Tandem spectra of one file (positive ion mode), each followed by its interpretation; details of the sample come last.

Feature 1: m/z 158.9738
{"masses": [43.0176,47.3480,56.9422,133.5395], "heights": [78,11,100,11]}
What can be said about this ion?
Reads as inorganic or metal-containing ion. A better scan would help confirm this. Confidence 0.76. RT 23 s. Energy setting: 20.

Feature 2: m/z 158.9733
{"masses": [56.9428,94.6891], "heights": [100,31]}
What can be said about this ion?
Likely iron adduct ion: FeC4H7O3+. A better scan would help confirm this. Confidence 0.90. RT 24 s. Energy setting: 20.

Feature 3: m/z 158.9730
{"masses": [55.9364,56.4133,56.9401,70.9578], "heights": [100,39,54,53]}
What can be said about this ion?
Likely iron adduct ion: FeC4H7O3+. Confidence 0.92. RT 26 s. Energy setting: 20.

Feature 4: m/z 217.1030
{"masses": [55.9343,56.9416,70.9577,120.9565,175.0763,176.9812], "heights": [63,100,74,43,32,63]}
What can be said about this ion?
Reads as inorganic or metal-containing ion. Confidence 0.80. RT 27 s. Energy setting: 20.

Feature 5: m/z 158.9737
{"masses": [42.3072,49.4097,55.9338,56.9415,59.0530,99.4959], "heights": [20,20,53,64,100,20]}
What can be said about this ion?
Reads as inorganic or metal-containing ion. A better scan would help confirm this. Confidence 0.78. RT 27 s. Energy setting: 20.

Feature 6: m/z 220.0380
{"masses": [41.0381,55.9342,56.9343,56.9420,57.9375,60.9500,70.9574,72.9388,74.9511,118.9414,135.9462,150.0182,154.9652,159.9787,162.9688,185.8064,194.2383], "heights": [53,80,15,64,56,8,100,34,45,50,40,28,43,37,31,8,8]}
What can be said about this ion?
Reads as inorganic or metal-containing ion. Confidence 0.65. RT 28 s. Energy setting: 20.

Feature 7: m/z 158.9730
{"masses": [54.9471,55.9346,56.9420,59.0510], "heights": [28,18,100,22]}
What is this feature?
Reads as inorganic or metal-containing ion. Confidence 0.80. RT 28 s. Energy setting: 20.

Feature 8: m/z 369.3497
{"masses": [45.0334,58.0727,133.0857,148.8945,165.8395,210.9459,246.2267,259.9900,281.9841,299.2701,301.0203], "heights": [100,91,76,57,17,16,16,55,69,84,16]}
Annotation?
By mass alone: 133.0857 C6H13O3+, 45.0334 C2H5O+. Possible markers: 133.0857 (polyethylene glycol unit). No confident formula. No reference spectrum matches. RT 28 s. Energy setting: 20.

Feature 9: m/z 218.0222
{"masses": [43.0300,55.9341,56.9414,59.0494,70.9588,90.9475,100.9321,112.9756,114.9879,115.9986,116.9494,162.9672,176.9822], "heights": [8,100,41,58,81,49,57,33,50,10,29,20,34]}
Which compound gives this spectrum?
Reads as inorganic or metal-containing ion. Confidence 0.65. RT 28 s. Energy setting: 20.

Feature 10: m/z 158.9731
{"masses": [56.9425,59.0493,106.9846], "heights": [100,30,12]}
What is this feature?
Reads as inorganic or metal-containing ion. A better scan would help confirm this. Confidence 0.78. RT 28 s. Energy setting: 20.

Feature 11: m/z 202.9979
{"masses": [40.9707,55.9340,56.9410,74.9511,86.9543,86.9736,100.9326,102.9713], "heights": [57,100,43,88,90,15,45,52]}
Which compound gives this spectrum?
Reads as inorganic or metal-containing ion. Confidence 0.65. RT 28 s. Energy setting: 20.

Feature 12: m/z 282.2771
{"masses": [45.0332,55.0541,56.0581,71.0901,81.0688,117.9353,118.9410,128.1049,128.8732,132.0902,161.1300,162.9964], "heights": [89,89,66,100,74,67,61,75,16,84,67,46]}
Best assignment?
Ion formula C18H36NO+; adduct and structure open. A better scan would help confirm this. Some main peaks are unassigned, so the spectrum may be mixed. RT 28 s. Energy setting: 20.

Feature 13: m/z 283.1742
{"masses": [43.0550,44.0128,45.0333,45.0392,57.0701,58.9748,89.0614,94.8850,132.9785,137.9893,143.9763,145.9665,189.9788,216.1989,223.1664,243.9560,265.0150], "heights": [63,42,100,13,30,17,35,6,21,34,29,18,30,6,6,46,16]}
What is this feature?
Ion formula probably C12H27O7+. A better scan would help confirm this. Some main peaks are unassigned, so the spectrum may be mixed. RT 29 s. Energy setting: 20.

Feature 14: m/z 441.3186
{"masses": [45.0330,57.0691,71.0875,89.0601,99.8977,103.0544,118.0891,121.0638,190.8814,252.7957,315.1789,339.2024,343.0758,350.1385,381.2430], "heights": [100,18,26,34,5,23,5,30,25,5,28,9,18,21,21], "annotation": ["C2H5O+","C4H9+","","","","C8H7+","","C8H9O+","","","C16H27O6+ loss of C9H18","","","",""]}
Which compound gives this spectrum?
Ion formula probably C25H45O6+. The call may need more than this one scan. Confidence 0.58. RT 33 s. Energy setting: 20.

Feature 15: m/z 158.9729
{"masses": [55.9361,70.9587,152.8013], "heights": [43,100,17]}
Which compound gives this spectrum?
Likely iron adduct ion: FeC4H7O3+. A better scan would help confirm this. Confidence 0.90. RT 33 s. Energy setting: 20.

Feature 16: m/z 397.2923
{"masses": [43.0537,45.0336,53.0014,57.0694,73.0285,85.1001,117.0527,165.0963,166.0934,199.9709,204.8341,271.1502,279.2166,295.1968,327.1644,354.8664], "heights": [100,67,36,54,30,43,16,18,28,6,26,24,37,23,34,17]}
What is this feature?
By mass alone: 73.0285 C3H5O2+, 57.0694 C4H9+, 45.0336 C2H5O+, 43.0537 C3H7+. Tentative formulas, best first: C23H41O5+ (score 0.40, explains 48%). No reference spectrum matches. RT 34 s. Energy setting: 20.

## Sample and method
Source: Homo sapiens
MS platform: Bruker TIMS tof MS
Material: urine
Extract: FASP residue (concentrate)
Run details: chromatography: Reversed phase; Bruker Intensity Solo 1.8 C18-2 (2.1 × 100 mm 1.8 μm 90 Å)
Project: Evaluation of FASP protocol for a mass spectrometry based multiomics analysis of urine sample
